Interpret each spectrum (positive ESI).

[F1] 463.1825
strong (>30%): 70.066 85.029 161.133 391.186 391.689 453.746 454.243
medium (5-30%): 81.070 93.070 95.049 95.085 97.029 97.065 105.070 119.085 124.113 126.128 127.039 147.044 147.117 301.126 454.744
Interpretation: Small ions: 161.133 C12H17+, 147.117 C11H15+, 127.039 C6H7O3+, 126.128 C8H16N+, 124.113 C8H14N+, 119.085 C9H11+, 105.070 C8H9+, 97.065 C6H9O+, 97.029 C5H5O2+, 95.085 C7H11+, 95.049 C6H7O+, 93.070 C7H9+, 85.029 C4H5O2+, 81.070 C6H9+, 70.066 C4H8N+. Possible markers: 70.066 (proline immonium). Tentative formulas, best first: C21H27N4O8+ (score 0.17, explains 83%). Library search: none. Observed at 8.6 min.

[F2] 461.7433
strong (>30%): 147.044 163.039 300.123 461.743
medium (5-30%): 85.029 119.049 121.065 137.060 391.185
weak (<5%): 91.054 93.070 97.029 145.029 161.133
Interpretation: Small ions: 121.065 C8H9O+, 85.029 C4H5O2+. No confident formula. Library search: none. Observed at 8.6 min.

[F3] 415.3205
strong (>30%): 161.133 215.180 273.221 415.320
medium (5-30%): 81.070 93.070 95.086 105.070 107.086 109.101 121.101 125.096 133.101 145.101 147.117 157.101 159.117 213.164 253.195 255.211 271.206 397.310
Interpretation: Mass differences fit H2O to 397.310. Small ions: 161.133 C12H17+, 159.117 C12H15+, 157.101 C12H13+, 147.117 C11H15+, 145.101 C11H13+, 133.101 C10H13+, 125.096 C8H13O+, 121.101 C9H13+, 109.101 C8H13+, 107.086 C8H11+, 105.070 C8H9+, 95.086 C7H11+, 93.070 C7H9+, 81.070 C6H9+. No confident formula. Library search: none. Observed at 8.6 min.

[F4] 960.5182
strong (>30%): 85.029 [C4H5O2+] 97.029 [C5H5O2+] 127.039 [C6H7O3+] 161.133 [C12H17+] 255.211 [C19H27+] 900.497 [C45H74NO17+ (loss of C2H4O2)] 960.508 [C47H78NO19+ precursor]
medium (5-30%): 70.066 [C4H8N+] 84.081 [C5H10N+] 91.039 [C3H7O3+] 91.054 [C7H7+] 93.070 [C7H9+] 105.070 [C8H9+] 107.086 [C8H11+] 109.029 [C6H5O2+] 131.086 [C10H11+] 140.107 [C8H14NO+] 145.050 [C6H9O4+] 145.101 [C11H13+] 147.117 [C11H15+] 149.096 [C10H13O+] 162.128 [C11H16N+]
Interpretation: C47H78NO19+; most likely C47H77NO19 as [M+H]+. No structure assigned. Confidence 0.80. Observed at 8.7 min.
Structure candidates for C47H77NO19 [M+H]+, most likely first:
  CC(=O)OC1CC(C)CNC12OC1CC3C4CCC5CC(OC6OC(CO)C(OC7OC(CO)C(O)C(O)C7OC7OC(CO)C(O)C(O)C7O)C(O)C6O)CCC5(C)C4CCC3(C)C1C2C (in silico), p=12%
  CC(=O)OC1CC(C)CNC12OC1CC3C4CCC5CC(OC6OC(CO)C(O)C(OC7OC(CO)C(O)C(O)C7O)C6OC6OC(CO)C(O)C(O)C6O)CCC5(C)C4CCC3(C)C1C2C (in silico), p=4%
  other, p=84%

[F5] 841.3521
strong (>30%): 163.039 [C9H7O3+] 337.119 [C19H17N2O4+]
medium (5-30%): 135.044 [C8H7O2+] 138.092 [C8H12NO+] 145.029 [C9H5O2+] 146.060 [C9H8NO+] 166.087 [C9H12NO2+] 190.050 [C10H8NO3+] 204.066 [C11H10NO3+] 279.113 [C17H15N2O2+] 293.128 [C18H17N2O2+] 297.123 [C17H17N2O3+] 299.139 [C17H19N2O3+] 309.123 [C18H17N2O3+] 315.134 [C17H19N2O4+] 319.109 [C19H15N2O3+] 325.120 [C18H17N2O4+] 464.220 490.198 [C27H28N3O6+] 522.225 [C28H32N3O7+] 647.272 679.299 [C35H43N4O10+ (loss of C6H10O5)]
Interpretation: [M+H]+ of C41H52N4O15; a weak lead is COC(=O)C1C(=O)c2c([nH]c(Cc3[nH]c(C=O)c(C)c3CCOC3OC(CO)C(O)C(O)C3O)c2C)C1c1[nH]c(CC2NC(=O)C(C(O)CO)=C2C)c(C)c1CCC(=O)O or something close to it. Likely class: Tetrapyrroles and derivatives. Confidence 0.54. Observed at 8.7 min.
Structure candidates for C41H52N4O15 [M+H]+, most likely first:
  COC(=O)C1C(=O)c2c([nH]c(Cc3[nH]c(C=O)c(C)c3CCOC3OC(CO)C(O)C(O)C3O)c2C)C1c1[nH]c(CC2NC(=O)C(C(O)CO)=C2C)c(C)c1CCC(=O)O, p=54%
  COC(=O)C1C(=O)c2c([nH]c(Cc3[nH]c(C=O)c(C)c3CCO)c2C)C1c1[nH]c(CC2NC(=O)C(C(O)CO)=C2C)c(C)c1CCC(=O)OC1OC(CO)C(O)C(O)C1O (in silico), p=3%
  other, p=43%

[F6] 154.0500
strong (>30%): 154.050 [C7H8NO3+ precursor]
medium (5-30%): 91.054 108.044 [C6H6NO+ (loss of CH2O2)] 111.044 [C6H7O2+ (loss of HNCO)] 136.039 [C7H6NO2+ (loss of H2O)] 137.060
weak (<5%): 80.050 [C5H6N+ (loss of C2H2O3)] 82.065 92.050 [C6H6N+ (loss of CH2O3)] 93.034 [C6H5O+ (loss of CH3NO2)] 109.052 110.060 [C6H8NO+ (loss of CO2)] 119.049 126.055
Interpretation: [M+H]+ of C7H7NO3, probably 3-amino-4-hydroxybenzoic acid, Nc1cc(C(=O)O)ccc1O. Likely class: Benzene and substituted derivatives. Confidence 0.81. Observed at 8.8 min.
Structure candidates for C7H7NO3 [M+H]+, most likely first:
  3-amino-4-hydroxybenzoic acid, Nc1cc(C(=O)O)ccc1O, p=81%
  5-Aminosalicylic acid, Nc1ccc(O)c(C(=O)O)c1, p=5%
  4-Amino-3-hydroxybenzoic acid, Nc1ccc(C(=O)O)cc1O, p=3%
  other, p=11%

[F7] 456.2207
strong (>30%): 456.221 [C20H35NNaO9+ precursor]
medium (5-30%): 294.168 [C14H25NNaO4+ (loss of C6H10O5)] 345.152 [C14H26NaO8+ (loss of C6H9NO)] 359.168 [C15H28NaO8+ (loss of C5H7NO)]
weak (<5%): 71.049 [C4H7O+] 81.034 [C5H5O+] 85.029 [C4H5O2+] 87.008 97.028 [C5H5O2+] 105.019 [C3H5O4+] 109.029 [C6H5O2+] 127.039 [C6H7O3+] 127.076 [C7H11O2+] 131.070 [C6H11O3+] 138.053 [C5H9NNaO2+] 145.049 145.086 [C7H13O3+] 159.028 [C6H7O5+] 191.092 [C8H15O5+] 341.158 [C15H26NaO7+ (loss of C5H9NO2)]
Interpretation: C20H35NNaO9+; most likely C20H35NO9 as [M+Na]+. No structure assigned. Likely class: Fatty Acyls. A better scan would help confirm this. Confidence 0.91. Observed at 8.9 min.

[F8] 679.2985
strong (>30%): 138.092 [C8H12NO+] 166.087 [C9H12NO2+] 204.066 [C11H10NO3+] 297.123 [C17H17N2O3+] 309.123 [C18H17N2O3+] 325.119 [C18H17N2O4+] 337.119 [C19H17N2O4+] 464.221 490.198 [C27H28N3O6+ (loss of C8H15NO4)] 522.224 [C28H32N3O7+ (loss of C7H11NO3)]
medium (5-30%): 110.097 [C7H12N+] 146.060 [C9H8NO+] 172.040 [C10H6NO2+] 263.118 [C17H15N2O+] 279.113 [C17H15N2O2+] 281.129 [C17H17N2O2+] 291.113 [C18H15N2O2+] 293.128 [C18H17N2O2+] 299.139 [C17H19N2O3+] 315.134 [C17H19N2O4+] 319.108 [C19H15N2O3+] 647.272 [C34H39N4O9+ (loss of CH4O)]
Interpretation: Tentatively Hv-NCC-1, COC(=O)C1C(=O)c2c([nH]c(Cc3[nH]c(C=O)c(C)c3CCO)c2C)C1c1[nH]c(CC2NC(=O)C(C(O)CO)=C2C)c(C)c1CCC(=O)O (C35H42N4O10, [M+H]+). Likely class: Tetrapyrroles and derivatives. Confidence 0.58. Observed at 8.9 min.
Structure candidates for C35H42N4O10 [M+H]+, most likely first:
  Hv-NCC-1, COC(=O)C1C(=O)c2c([nH]c(Cc3[nH]c(C=O)c(C)c3CCO)c2C)C1c1[nH]c(CC2NC(=O)C(C(O)CO)=C2C)c(C)c1CCC(=O)O, p=58%
  other, p=42%

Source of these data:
Organism: Solanum lycopersicum
Mass spectrometer: Q Exactive
Study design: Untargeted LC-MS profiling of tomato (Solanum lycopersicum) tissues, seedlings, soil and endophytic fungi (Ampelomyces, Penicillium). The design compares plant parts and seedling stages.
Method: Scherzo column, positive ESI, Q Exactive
Material: Locular Tissue
Extract: methanol-water (1:1)
Dataset: Tomato Endophyte Positive Mode
MassIVE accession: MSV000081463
